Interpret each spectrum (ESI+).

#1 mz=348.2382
'97.065': 999 C6H9O+, '123.081': 678, '101.060': 526 C5H9O2+, '99.044': 471 C5H7O2+, '95.086': 367 C7H11+, '141.091': 312 C8H13O2+, '115.075': 284 C6H11O2+, '137.096': 257, '121.101': 219, '109.101': 199 C8H13+, '99.080': 189 C6H11O+, '157.087': 181 C8H13O3+, '109.065': 180 C7H9O+, '113.060': 161 C6H9O2+, '125.096': 151 C8H13O+, '111.080': 148 C7H11O+, '107.086': 139 C8H11+, '119.086': 137 C9H11+, '159.117': 131 C12H15+, '81.070': 116 C6H9+, '123.117': 108 C9H15+, '93.070': 95 C7H9+
Identity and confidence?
Tentative composition C17H34NO6+. This ion alone may not settle the call. Confidence 0.85. Elutes at 6.6 min.

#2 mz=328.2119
'107.086': 999 C8H11+, '123.081': 926, '233.154': 834 C15H21O2+, '125.096': 803 C8H13O+, '149.096': 653 C10H13O+, '293.174': 588 C17H25O4+, '109.065': 523 C7H9O+, '293.138': 519, '175.112': 516 C12H15O+, '157.101': 439 C12H13+, '111.081': 424 C7H11O+, '121.101': 422, '97.065': 399 C6H9O+, '147.117': 389 C11H15+, '173.133': 388 C13H17+, '187.148': 385 C14H19+, '191.143': 376 C13H19O+, '137.096': 372, '119.085': 362 C9H11+, '275.164': 348 C17H23O3+, '215.143': 340 C15H19O+, '145.101': 339 C11H13+
Identity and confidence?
Tentative composition C17H30NO5+. Confidence 0.87. Elutes at 6.6 min.
Candidates for C17H26O5 [M+NH4]+, with the chance of each: Botrydial, CC(=O)OC1CC(C)C(C=O)C2(O)C1C(C)(C)CC2(C)C=O: 0.10; CC(=O)OC1CCC2(C)C3C(=O)OCC3C(O)CC2C1(C)C: 0.04; CC(=O)OC1CC2C(C)(C)CC(C)(C=O)C2(O)C(C=O)C1C: 0.04; other: 0.82

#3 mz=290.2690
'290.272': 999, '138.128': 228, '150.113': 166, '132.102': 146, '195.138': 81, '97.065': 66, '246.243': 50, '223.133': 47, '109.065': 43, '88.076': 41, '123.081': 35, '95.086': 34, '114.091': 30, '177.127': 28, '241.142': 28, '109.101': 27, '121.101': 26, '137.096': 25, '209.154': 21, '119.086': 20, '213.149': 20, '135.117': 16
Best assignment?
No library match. Ranked ion formulas (unconfirmed): C16H36NO3+ (75% of fragment height). Under C16H36NO3+: fragment formulas: 246.243 C14H32NO2+, 150.113 C6H16NO3+, 138.128 C9H16N+, 135.117 C10H15+, 132.102 C6H14NO2+, 119.086 C9H11+, 114.091 C6H12NO+, 109.101 C8H13+, 109.065 C7H9O+, 97.065 C6H9O+, 95.086 C7H11+, 88.076 C4H10NO+. Elutes at 6.6 min.

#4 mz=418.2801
'123.081': 999, '97.065': 724 C6H9O+, '99.044': 420 C5H7O2+, '95.086': 292 C7H11+, '121.101': 265, '111.081': 245 C7H11O+, '101.060': 244 C5H9O2+, '113.060': 232 C6H9O2+, '109.101': 205 C8H13+, '115.075': 204 C6H11O2+, '107.086': 190 C8H11+, '137.096': 189, '119.086': 168 C9H11+, '141.091': 168 C8H13O2+, '93.070': 159 C7H9+, '99.080': 151 C6H11O+, '109.065': 148 C7H9O+, '181.122': 146 C11H17O2+, '123.117': 131 C9H15+, '147.117': 129 C11H15+, '151.112': 126 C10H15O+, '157.086': 125 C8H13O3+
Best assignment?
C21H40NO7+; most likely C21H36O7 as [M+NH4]+. No structure assigned. Confidence 0.88. Elutes at 6.8 min.

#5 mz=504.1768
'400.166': 999 C24H22N3O3+, '148.076': 895 C9H10NO+, '265.098': 430 C16H13N2O2+, '281.129': 365 C17H17N2O2+, '442.176': 362 C26H24N3O4+, '307.108': 329 C18H15N2O3+, '123.081': 251, '227.118': 217 C14H15N2O+, '279.113': 183 C17H15N2O2+, '295.108': 181 C17H15N2O3+, '120.081': 175 C8H10N+, '255.113': 174 C15H15N2O2+, '414.182': 154 C25H24N3O3+, '253.097': 149 C15H13N2O2+, '372.171': 124 C23H22N3O2+, '146.060': 121 C9H8NO+, '267.113': 113 C16H15N2O2+, '374.188': 110 C23H24N3O2+, '97.065': 90 C6H9O+, '162.055': 79 C9H8NO2+, '101.060': 70 C5H9O2+, '121.101': 69
Best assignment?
C27H26N3O7+; most likely C27H25N3O7 as [M+H]+. No structure assigned. Confidence 0.77. Elutes at 7.0 min.

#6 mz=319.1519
'319.152': 999 precursor, '219.100': 709 C11H16NaO3+, '139.076': 79 C8H11O2+, '123.081': 73, '109.101': 42 C8H13+, '107.086': 36 C8H11+, '109.065': 35 C7H9O+, '287.165': 33, '121.101': 32
Annotation?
Tentative composition C16H24NaO5+. Confidence 0.80. Elutes at 7.1 min.

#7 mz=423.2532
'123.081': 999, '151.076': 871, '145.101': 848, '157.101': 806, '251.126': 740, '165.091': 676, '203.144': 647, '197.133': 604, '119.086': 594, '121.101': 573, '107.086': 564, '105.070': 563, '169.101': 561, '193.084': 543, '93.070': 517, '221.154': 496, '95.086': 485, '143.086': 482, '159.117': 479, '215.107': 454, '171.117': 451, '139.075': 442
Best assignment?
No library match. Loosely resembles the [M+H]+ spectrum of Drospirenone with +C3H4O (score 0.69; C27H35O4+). Ranked ion formulas (unconfirmed): C27H35O4+ (90% of fragment height). Under C27H35O4+: fragments: 221.154 C14H21O2+, 215.107 C14H15O2+, 203.144 C14H19O+, 197.133 C15H17+, 171.117 C13H15+, 169.101 C13H13+, 165.091 C10H13O2+, 159.117 C12H15+, 157.101 C12H13+, 151.076 C9H11O2+, 145.101 C11H13+, 143.086 C11H11+, 139.075 C8H11O2+, 119.086 C9H11+, 107.086 C8H11+, 105.070 C8H9+, 95.086 C7H11+, 93.070 C7H9+. Elutes at 7.2 min.

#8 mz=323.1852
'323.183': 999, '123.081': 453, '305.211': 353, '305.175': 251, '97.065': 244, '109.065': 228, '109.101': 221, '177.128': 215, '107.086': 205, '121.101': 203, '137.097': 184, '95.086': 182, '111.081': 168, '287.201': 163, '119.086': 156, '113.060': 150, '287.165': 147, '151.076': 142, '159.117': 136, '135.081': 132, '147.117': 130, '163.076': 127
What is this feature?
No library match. Formula: undetermined. Precursor loses H2O to 305.175, 2 H2O to 287.165, C6H10O4 to 177.128. Small ions: 159.117 C12H15+, 151.076 C9H11O2+, 147.117 C11H15+, 135.081 C9H11O+, 119.086 C9H11+, 113.060 C6H9O2+, 111.081 C7H11O+, 109.101 C8H13+, 109.065 C7H9O+, 107.086 C8H11+, 97.065 C6H9O+, 95.086 C7H11+. Elutes at 7.2 min.

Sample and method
Sample origin: Pseudo-nitzschia cuspidata
Mass spectrometer: Q Exactive
Study design: Cultures of the diatom Pseudo-nitzschia cuspidata treated with jasmonic acid were analysed by LC-MS on a Q Exactive, alongside domoic acid and related standards, blanks and QC runs.
Run details: treatment: jasmonic acid; method: Q Exactive
Project: 220420 PcuspJA EnvMetabOrbi
Accession: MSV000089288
